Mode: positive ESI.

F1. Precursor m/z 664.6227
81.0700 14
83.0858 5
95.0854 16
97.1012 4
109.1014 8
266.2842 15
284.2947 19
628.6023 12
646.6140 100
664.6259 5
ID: Likely formula C42H81NO4 ([M+H]+, ion C42H82NO4+). (p = 0.90). Observed at 376 s.
Annotated peaks: 664.6259 precursor | 646.6140 C42H80NO3+ loss of H2O | 628.6023 C42H78NO2+ loss of 2 H2O | 284.2947 C18H38NO+ | 266.2842 C18H36N+ | 109.1014 C8H13+ | 97.1012 C7H13+ | 95.0854 C7H11+ | 83.0858 C6H11+ | 81.0700 C6H9+

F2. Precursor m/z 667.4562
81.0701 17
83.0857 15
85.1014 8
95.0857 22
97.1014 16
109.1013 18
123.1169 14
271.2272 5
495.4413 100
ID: Likely formula C34H67O10P ([M+H]+, ion C34H68O10P+). Likely class: Glycerophospholipids. (p = 0.80). Observed at 324 s.
Annotated peaks: 495.4413 C31H59O4+ | 271.2272 C16H31O3+ | 123.1169 C9H15+ | 109.1013 C8H13+ | 97.1014 C7H13+ | 95.0857 C7H11+ | 85.1014 C6H13+ | 83.0857 C6H11+ | 81.0701 C6H9+

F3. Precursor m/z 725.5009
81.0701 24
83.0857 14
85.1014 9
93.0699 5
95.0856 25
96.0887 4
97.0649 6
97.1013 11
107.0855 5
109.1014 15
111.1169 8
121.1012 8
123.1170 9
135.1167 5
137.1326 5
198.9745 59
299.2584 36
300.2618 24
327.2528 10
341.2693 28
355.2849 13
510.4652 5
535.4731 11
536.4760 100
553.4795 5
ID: Small ions: 137.1326 C10H17+, 135.1167 C10H15+, 123.1170 C9H15+, 121.1012 C9H13+, 111.1169 C8H15+, 109.1014 C8H13+, 97.1013 C7H13+, 97.0649 C6H9O+, 95.0856 C7H11+, 85.1014 C6H13+, 83.0857 C6H11+, 81.0701 C6H9+. Observed at 330 s.

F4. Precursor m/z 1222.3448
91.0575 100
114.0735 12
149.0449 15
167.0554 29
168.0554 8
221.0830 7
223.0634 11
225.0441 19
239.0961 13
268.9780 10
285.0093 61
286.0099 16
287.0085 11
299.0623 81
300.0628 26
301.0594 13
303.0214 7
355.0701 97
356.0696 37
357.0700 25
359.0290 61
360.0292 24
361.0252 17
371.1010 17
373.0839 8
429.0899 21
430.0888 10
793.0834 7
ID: Reads as siloxane background ion. (p = 0.95). Observed at 353 s.

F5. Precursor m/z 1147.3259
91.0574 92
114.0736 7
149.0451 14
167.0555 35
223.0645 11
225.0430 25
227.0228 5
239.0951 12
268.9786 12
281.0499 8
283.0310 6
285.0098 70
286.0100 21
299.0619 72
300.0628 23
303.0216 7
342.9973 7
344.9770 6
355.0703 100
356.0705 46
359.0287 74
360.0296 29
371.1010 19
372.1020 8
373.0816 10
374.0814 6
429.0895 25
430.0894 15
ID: Reads as siloxane background ion. (p = 0.95). Observed at 359 s.

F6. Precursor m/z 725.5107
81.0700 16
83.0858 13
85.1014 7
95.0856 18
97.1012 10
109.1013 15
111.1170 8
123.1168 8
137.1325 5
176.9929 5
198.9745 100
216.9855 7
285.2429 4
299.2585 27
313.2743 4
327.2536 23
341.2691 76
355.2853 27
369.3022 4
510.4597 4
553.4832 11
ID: Tentative composition C36H74N2O10P+. Another ion of the same compound would help confirm this. (p = 0.60). Observed at 329 s.
Annotated peaks: 553.4832 C34H65O5+ | 355.2853 C21H39O4+ | 341.2691 C20H37O4+ | 327.2536 C19H35O4+ | 313.2743 C19H37O3+ | 299.2585 C18H35O3+ | 285.2429 C17H33O3+ | 216.9855 C2H6N2O8P+ | 198.9745 C2H4N2O7P+ | 137.1325 C10H17+ | 123.1168 C9H15+ | 111.1170 C8H15+ | 109.1013 C8H13+ | 97.1012 C7H13+ | 95.0856 C7H11+ | 85.1014 C6H13+ | 83.0858 C6H11+ | 81.0700 C6H9+

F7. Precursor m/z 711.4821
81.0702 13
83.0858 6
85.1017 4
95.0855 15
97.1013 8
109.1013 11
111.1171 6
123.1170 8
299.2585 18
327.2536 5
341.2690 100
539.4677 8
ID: Small ions: 123.1170 C9H15+, 111.1171 C8H15+, 109.1013 C8H13+, 97.1013 C7H13+, 95.0855 C7H11+, 83.0858 C6H11+, 81.0702 C6H9+. Formula candidates: C36H72O11P+, score 0.44; C41H68NaO8+, score 0.18; C43H67O8+, score 0.12. Observed at 320 s.

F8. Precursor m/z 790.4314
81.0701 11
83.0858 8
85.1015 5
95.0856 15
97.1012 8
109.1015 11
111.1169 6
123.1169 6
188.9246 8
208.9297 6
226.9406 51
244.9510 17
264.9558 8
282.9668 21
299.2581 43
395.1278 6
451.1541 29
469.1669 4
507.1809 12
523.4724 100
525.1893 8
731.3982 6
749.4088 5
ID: Small ions: 123.1169 C9H15+, 111.1169 C8H15+, 109.1015 C8H13+, 97.1012 C7H13+, 95.0856 C7H11+, 83.0858 C6H11+, 81.0701 C6H9+. Observed at 466 s.

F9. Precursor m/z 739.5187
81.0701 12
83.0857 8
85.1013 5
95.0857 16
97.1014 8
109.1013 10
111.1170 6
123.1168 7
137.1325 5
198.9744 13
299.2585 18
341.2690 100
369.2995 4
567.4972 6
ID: Small ions: 137.1325 C10H17+, 123.1168 C9H15+, 111.1170 C8H15+, 109.1013 C8H13+, 97.1014 C7H13+, 95.0857 C7H11+, 83.0857 C6H11+, 81.0701 C6H9+. Observed at 333 s.

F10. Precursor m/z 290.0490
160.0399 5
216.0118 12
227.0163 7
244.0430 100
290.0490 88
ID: Likely formula C14H11NO4S ([M+H]+, ion C14H12NO4S+). (p = 0.87). Observed at 225 s.
Annotated peaks: 290.0490 precursor | 244.0430 C13H10NO2S+ loss of CH2O2 | 227.0163 C13H7O2S+ loss of CH5NO2 | 216.0118 C11H6NO2S+ loss of C3H6O2 | 160.0399 C9H6NO2+

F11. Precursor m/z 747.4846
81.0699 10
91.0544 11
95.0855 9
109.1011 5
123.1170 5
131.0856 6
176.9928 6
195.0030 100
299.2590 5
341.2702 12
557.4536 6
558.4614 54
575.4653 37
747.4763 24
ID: Small ions: 131.0856 C10H11+, 95.0855 C7H11+, 91.0544 C7H7+, 81.0699 C6H9+. Observed at 327 s.

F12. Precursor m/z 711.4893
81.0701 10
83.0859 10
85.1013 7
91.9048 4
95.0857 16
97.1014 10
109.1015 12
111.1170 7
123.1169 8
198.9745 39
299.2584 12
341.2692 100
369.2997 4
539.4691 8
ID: Small ions: 123.1169 C9H15+, 111.1170 C8H15+, 109.1015 C8H13+, 97.1014 C7H13+, 95.0857 C7H11+, 85.1013 C6H13+, 83.0859 C6H11+, 81.0701 C6H9+. Observed at 322 s.

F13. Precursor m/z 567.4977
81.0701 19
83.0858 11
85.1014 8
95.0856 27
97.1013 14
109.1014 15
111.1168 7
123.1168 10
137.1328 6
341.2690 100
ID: Formula candidates: C35H67O5+, score 0.69. Assuming C35H67O5+: assigned ions: 341.2690 C20H37O4+, 137.1328 C10H17+, 123.1168 C9H15+, 111.1168 C8H15+, 109.1014 C8H13+, 97.1013 C7H13+, 95.0856 C7H11+, 85.1014 C6H13+, 83.0858 C6H11+, 81.0701 C6H9+. Observed at 333 s.

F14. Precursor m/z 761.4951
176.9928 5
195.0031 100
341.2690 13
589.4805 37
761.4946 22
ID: Tentative composition C38H75NaO11P+. Observed at 331 s.
Annotated peaks: 761.4946 precursor | 589.4805 C35H66NaO5+ | 341.2690 C20H37O4+ | 195.0031 C3H9NaO6P+ | 176.9928 C3H7NaO5P+

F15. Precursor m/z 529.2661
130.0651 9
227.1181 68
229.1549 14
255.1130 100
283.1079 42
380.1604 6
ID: Likely formula C27H36N4O7 ([M+H]+, ion C27H37N4O7+). Another ion of the same compound would help confirm this. (p = 0.80). Observed at 208 s.
Annotated peaks: 380.1604 C21H22N3O4+ | 283.1079 C16H15N2O3+ | 255.1130 C15H15N2O2+ | 229.1549 C11H21N2O3+ | 227.1181 C14H15N2O+ | 130.0651 C9H8N+

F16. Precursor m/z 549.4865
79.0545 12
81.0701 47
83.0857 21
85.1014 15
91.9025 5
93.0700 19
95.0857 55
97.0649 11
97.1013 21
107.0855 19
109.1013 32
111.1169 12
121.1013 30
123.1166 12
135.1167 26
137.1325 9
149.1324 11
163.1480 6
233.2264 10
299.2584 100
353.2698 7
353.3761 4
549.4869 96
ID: Likely formula C35H66O5 ([M+H-H2O]+, ion C35H65O4+). (p = 0.88). Observed at 461 s.
Annotated peaks: 549.4869 precursor | 353.2698 C21H37O4+ | 299.2584 C18H35O3+ | 233.2264 C17H29+ | 163.1480 C12H19+ | 149.1324 C11H17+ | 137.1325 C10H17+ | 135.1167 C10H15+ | 123.1166 C9H15+ | 121.1013 C9H13+ | 111.1169 C8H15+ | 109.1013 C8H13+ | 107.0855 C8H11+ | 97.1013 C7H13+ | 97.0649 C6H9O+ | 95.0857 C7H11+ | 93.0700 C7H9+ | 85.1014 C6H13+ | 83.0857 C6H11+ | 81.0701 C6H9+ | 79.0545 C6H7+

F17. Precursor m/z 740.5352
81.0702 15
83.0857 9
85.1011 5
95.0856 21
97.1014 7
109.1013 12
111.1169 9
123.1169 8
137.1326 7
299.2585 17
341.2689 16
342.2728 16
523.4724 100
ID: Small ions: 137.1326 C10H17+, 123.1169 C9H15+, 111.1169 C8H15+, 109.1013 C8H13+, 97.1014 C7H13+, 95.0856 C7H11+, 85.1011 C6H13+, 83.0857 C6H11+, 81.0702 C6H9+. Observed at 337 s.

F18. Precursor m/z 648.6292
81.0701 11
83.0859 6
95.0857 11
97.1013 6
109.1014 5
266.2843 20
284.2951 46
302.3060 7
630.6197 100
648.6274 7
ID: Tentatively the lipid Cer 42:2;O2 (C42H81NO3, [M+H]+). (p = 0.55). Observed at 380 s.
Annotated peaks: 648.6274 precursor | 630.6197 C42H80NO2+ loss of H2O | 302.3060 C18H40NO2+ | 284.2951 C18H38NO+ | 266.2843 C18H36N+ | 109.1014 C8H13+ | 97.1013 C7H13+ | 95.0857 C7H11+ | 83.0859 C6H11+ | 81.0701 C6H9+

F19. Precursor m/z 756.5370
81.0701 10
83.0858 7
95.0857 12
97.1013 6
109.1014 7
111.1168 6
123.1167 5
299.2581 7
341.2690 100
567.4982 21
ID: Small ions: 123.1167 C9H15+, 111.1168 C8H15+, 109.1014 C8H13+, 97.1013 C7H13+, 95.0857 C7H11+, 83.0858 C6H11+, 81.0701 C6H9+. Formula candidates: C43H75NNaO8+, score 0.12. Observed at 337 s.

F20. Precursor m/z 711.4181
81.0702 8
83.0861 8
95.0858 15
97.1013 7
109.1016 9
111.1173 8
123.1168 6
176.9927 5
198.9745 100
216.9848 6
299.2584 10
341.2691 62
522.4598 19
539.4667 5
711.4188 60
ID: Small ions: 123.1168 C9H15+, 111.1173 C8H15+, 109.1016 C8H13+, 97.1013 C7H13+, 95.0858 C7H11+, 83.0861 C6H11+, 81.0702 C6H9+. Observed at 326 s.

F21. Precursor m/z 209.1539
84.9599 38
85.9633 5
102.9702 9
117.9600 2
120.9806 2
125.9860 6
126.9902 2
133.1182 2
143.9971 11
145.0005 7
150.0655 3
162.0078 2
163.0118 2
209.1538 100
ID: Tentative composition C13H21O2+. This spectrum alone may not be enough to confirm it. Observed at 296 s.

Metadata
Species: Bacillus subtilis
Acquired on: Q Exactive
Data set: Bacillus-Fungus interaction IV
Repository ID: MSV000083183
